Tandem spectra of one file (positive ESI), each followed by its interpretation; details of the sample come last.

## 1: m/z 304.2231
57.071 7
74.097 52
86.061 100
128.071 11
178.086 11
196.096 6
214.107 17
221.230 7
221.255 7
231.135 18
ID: Tentative formulas, best first: C14H30N3O4+ 0.58. Top candidate: [M+H]+ of C14H29N3O4. If C14H30N3O4+: assigned ions: 231.135 C10H19N2O4+, 128.071 C6H10NO2+, 86.061 C4H8NO+, 74.097 C4H12N+, 57.071 C4H9+. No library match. Retention time: 1.3 min.

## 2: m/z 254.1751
128.020 2
150.128 2 C10H16N+
168.138 11 C10H18NO+ loss of C4H6O2
194.117 2
208.133 2 C12H18NO2+ loss of C2H6O
230.902 2
236.091 4
236.165 6 C14H22NO2+ loss of H2O
248.912 4
254.175 100 precursor
ID: Ion formula probably C14H24NO3+. This scan alone may not settle the call. Retention time: 1.2 min.

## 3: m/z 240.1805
89.060 100 C4H9O2+
133.086 37
150.091 19
151.096 9 C6H15O4+ loss of C4H11NO
180.138 12
182.155 15
194.081 12
195.123 60 C8H19O5+ loss of C2H7N
222.076 32
222.149 13
ID: Ion formula probably C10H26NO5+. Retention time: 1.3 min.
Chance of each structure for C10H22O5 [M+NH4]+: 3,6,9,12-Tetraoxatetradecan-1-ol, CCOCCOCCOCCOCCO 0.23 | other 0.77

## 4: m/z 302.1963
62.061 5 C2H8NO+
74.097 6 C4H12N+
81.070 9 C6H9+
84.081 6 C5H10N+
102.092 100 C5H12NO+
123.117 25 C9H15+
284.120 8
302.195 12 precursor
ID: [M+H]+ of C15H27NO5; best candidate, uncertain: CC1(C)CC(OC(=O)CCC(=O)O)CC(C)(C)N1CCO. Retention time: 1.3 min.
Chance of each structure for C15H27NO5 [M+H]+: CC1(C)CC(OC(=O)CCC(=O)O)CC(C)(C)N1CCO 0.63 | CC1(C)CC(O)CC(C)(C)N1CCOC(=O)CCC(=O)O 0.05 | CCON1C(C)(C)CC(OC(=O)CCC(=O)O)CC1(C)C 0.04 | CC(O)N1C(C)(C)CC(OC(=O)CCC(=O)O)CC1(C)C 0.03 | other 0.25

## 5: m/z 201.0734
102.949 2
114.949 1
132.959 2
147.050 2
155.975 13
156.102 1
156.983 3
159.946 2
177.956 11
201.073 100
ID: Reads as inorganic or metal-containing ion. Retention time: 1.3 min.

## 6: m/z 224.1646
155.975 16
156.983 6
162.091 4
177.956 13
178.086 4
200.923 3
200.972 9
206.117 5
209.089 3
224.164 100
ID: Ion formula probably C13H22NO2+. This scan alone may not settle the call. Retention time: 1.2 min.

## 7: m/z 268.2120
57.071 7 C4H9+
74.097 100
219.005 4
ID: Ion formula probably C12H30NO5+. Retention time: 1.4 min.

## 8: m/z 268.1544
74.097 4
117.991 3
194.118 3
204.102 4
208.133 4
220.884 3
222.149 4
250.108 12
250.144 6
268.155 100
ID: Ion formula probably C14H22NO4+. Retention time: 1.2 min.

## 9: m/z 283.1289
110.061 10 C6H8NO+
215.081 11 C12H11N2O2+ loss of CH8O3
219.241 16
233.092 26 C12H13N2O3+ loss of CH6O2
247.107 17
251.102 14 C12H15N2O4+ loss of CH4O
265.119 30 C13H17N2O4+ loss of H2O
265.155 11
268.978 19
283.129 100 precursor
ID: C13H19N2O5+; most likely C13H18N2O5 as [M+H]+. No structure assigned. Retention time: 1.3 min.

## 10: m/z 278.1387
126.091 2 C7H12NO+
128.019 2
164.143 3 C11H18N+
190.087 3 C11H12NO2+ loss of C4H8O2
218.118 3 C13H16NO2+ loss of C2H4O2
220.912 5
232.135 2
260.130 4 C15H18NO3+ loss of H2O
260.165 3
278.139 100 precursor
ID: The ion is C15H20NO4+. Retention time: 1.3 min.

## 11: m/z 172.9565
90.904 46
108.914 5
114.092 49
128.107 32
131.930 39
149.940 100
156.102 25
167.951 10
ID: Reads as inorganic or metal-containing ion. Retention time: 1.2 min.

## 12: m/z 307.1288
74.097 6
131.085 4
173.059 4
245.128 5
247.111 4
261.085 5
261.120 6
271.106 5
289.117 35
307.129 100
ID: Ion formula probably C15H19N2O5+. Retention time: 1.3 min.

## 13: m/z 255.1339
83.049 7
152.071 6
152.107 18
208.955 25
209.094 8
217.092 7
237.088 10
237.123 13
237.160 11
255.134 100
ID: Ion formula probably C12H19N2O4+. This scan alone may not settle the call. Retention time: 1.3 min.

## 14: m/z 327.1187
74.097 100 C4H12N+
98.984 42
220.096 30
221.090 34
221.114 32
263.103 33 C13H15N2O4+ loss of CH2O2 + H2O
291.096 40
309.107 69
309.144 35
327.118 45 precursor
ID: C14H19N2O7+; most likely C14H18N2O7 as [M+H]+. No structure assigned. Retention time: 1.2 min.
Chance of each structure for C14H18N2O7 [M+H]+: Humilixanthin, O=C(O)C1=CC(=CC=NC(CCCO)C(=O)O)CC(C(=O)O)N1 0.20 | other 0.80

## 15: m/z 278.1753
188.107 2 C12H14NO+ loss of C4H10O2
204.102 3 C12H14NO2+ loss of C4H10O
216.140 3 C14H18NO+ loss of C2H6O2
218.118 3 C13H16NO2+ loss of C3H8O
232.133 4 C14H18NO2+ loss of C2H6O
250.111 2
260.090 2
260.128 4
261.122 2
278.175 100 precursor
ID: Ion formula probably C16H24NO3+. Retention time: 1.4 min.

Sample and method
Source given for the study: environmental samples
Instrument: Q Exactive
Preparation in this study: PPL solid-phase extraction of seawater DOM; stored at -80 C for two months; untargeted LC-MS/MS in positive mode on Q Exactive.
Method: LC-MS/MS positive mode, Q Exactive
Material: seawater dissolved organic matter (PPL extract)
Setting: shipboard incubation experiment
Study: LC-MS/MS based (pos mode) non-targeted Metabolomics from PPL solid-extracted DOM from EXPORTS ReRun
